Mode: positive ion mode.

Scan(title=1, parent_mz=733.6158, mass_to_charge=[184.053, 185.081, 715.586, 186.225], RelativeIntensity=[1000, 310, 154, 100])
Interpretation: Tentative composition C41H84N2O6P+. What was isolated is the M+2 isotope of that ion. Retention time: 20.6 min.

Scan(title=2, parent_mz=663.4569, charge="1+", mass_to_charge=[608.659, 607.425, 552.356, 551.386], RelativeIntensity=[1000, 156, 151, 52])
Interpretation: Ion formula C42H64O4P+; adduct and structure open. A better scan would help confirm this. Some main peaks are unassigned, so the spectrum may be mixed. Retention time: 21.3 min.

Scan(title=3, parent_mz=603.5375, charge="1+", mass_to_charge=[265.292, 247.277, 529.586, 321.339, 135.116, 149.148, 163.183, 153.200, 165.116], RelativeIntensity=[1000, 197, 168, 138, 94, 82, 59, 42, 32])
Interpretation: Ion formula C39H71O4+; adduct and structure open. Retention time: 21.3 min.

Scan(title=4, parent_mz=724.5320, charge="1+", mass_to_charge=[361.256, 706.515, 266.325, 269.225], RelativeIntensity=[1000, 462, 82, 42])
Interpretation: Tentative composition C41H75NO7P+. A better scan would help confirm this. Retention time: 20.3 min.

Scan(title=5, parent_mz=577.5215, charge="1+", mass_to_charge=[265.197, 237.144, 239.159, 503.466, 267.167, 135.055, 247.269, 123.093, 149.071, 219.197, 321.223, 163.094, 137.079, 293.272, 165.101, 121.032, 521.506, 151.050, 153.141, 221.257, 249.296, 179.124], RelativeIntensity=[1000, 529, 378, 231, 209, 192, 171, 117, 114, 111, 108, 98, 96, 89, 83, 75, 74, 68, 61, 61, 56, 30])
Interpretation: Ion formula C37H69O4+; adduct and structure open. A better scan would help confirm this. Some main peaks are unassigned, so the spectrum may be mixed. Retention time: 21.2 min.

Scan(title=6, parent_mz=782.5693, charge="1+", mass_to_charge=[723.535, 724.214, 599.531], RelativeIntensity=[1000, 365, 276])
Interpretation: A weak lead: PC O-34:2;O, C42H82NO8P, [M+Na]+. A better scan would help confirm this. Retention time: 20.6 min.

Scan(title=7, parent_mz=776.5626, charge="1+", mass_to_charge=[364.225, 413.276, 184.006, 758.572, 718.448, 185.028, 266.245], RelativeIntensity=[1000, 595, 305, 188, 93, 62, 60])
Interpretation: Ion formula C45H79NO7P+; adduct and structure open. A better scan would help confirm this. Retention time: 21.0 min.

Scan(title=8, parent_mz=750.5468, charge="1+", mass_to_charge=[364.255, 390.250, 387.291, 732.499, 361.265, 266.247, 609.543], RelativeIntensity=[1000, 624, 563, 235, 180, 41, 39], label=["", "", "C25H39O3+", "", "", "", ""])
Interpretation: Tentative composition C43H77NO7P+. Likely class: Glycerophospholipids. Retention time: 20.5 min.

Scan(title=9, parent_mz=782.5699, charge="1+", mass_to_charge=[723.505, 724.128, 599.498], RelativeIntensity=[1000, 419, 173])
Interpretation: Ion formula C42H82NNaO8P+; adduct and structure open. Some main peaks are unassigned, so the spectrum may be mixed. Retention time: 20.7 min.

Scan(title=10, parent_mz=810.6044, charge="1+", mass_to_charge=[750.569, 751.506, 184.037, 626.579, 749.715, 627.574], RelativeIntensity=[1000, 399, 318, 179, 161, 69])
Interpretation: Tentative composition C46H85NO8P+. A better scan would help confirm this. Some main peaks are unassigned, so the spectrum may be mixed. Retention time: 21.0 min.

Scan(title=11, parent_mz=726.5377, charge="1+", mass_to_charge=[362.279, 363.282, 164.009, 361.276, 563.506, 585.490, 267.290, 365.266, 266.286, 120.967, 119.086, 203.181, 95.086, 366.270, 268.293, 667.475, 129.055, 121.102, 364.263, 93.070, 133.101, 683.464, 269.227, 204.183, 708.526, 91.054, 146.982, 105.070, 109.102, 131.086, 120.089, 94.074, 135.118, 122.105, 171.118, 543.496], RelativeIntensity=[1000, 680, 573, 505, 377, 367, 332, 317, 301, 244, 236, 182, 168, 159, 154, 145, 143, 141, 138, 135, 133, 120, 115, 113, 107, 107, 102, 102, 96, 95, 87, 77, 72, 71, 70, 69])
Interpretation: Tentative composition C41H75NO7P+. What was isolated is the M+2 isotope of that ion. Retention time: 20.4 min.

Scan(title=12, parent_mz=808.5853, charge="1+", mass_to_charge=[146.983, 625.520, 603.538, 749.513, 467.256, 808.586, 184.074, 265.254], RelativeIntensity=[1000, 683, 439, 175, 71, 59, 58, 52], label=["C2H5NaO4P+", "", "C39H71O4+", "C41H75NaO8P+", "C23H41NaO6P+", "C44H84NNaO8P+ precursor", "", "C18H33O+"])
Interpretation: Tentative composition C44H84NNaO8P+. Likely class: Glycerophospholipids. A better scan would help confirm this. Retention time: 20.9 min.

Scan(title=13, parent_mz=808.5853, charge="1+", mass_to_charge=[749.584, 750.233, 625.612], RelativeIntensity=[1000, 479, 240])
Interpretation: Tentative composition C44H84NNaO8P+. A better scan would help confirm this. Retention time: 20.9 min.

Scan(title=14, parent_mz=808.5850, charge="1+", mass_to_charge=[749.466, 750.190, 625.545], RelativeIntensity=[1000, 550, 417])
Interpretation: Ion formula C44H84NNaO8P+; adduct and structure open. A better scan would help confirm this. Some main peaks are unassigned, so the spectrum may be mixed. Retention time: 20.8 min.

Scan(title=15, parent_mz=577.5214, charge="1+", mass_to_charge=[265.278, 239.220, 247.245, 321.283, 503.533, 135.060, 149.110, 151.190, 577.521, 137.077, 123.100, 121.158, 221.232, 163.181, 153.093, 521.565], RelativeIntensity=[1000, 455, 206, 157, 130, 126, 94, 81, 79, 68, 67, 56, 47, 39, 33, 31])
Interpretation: Tentative composition C37H69O4+. A better scan would help confirm this. Some main peaks are unassigned, so the spectrum may be mixed. Retention time: 21.0 min.

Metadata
Species: Homo sapiens
MS platform: LTQ Orbitrap Velos
Sample: strain: HEK293T; time: 48 h; material: cells; treatment: viral protein NSP11 plasmid
Dataset: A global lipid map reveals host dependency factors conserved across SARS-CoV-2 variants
